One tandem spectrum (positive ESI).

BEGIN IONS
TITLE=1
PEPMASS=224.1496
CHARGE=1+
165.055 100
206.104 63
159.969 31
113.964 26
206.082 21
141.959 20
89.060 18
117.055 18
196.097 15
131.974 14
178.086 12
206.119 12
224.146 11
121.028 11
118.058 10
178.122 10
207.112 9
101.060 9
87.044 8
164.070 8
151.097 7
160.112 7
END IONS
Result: Best ion formula, uncertain: C9H22NO5+. This ion alone may not settle the call. Some main peaks are unassigned, so the spectrum may be mixed. Observed at 2.3 min.

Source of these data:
Source given for the study: environmental samples
Instrument: Q Exactive
This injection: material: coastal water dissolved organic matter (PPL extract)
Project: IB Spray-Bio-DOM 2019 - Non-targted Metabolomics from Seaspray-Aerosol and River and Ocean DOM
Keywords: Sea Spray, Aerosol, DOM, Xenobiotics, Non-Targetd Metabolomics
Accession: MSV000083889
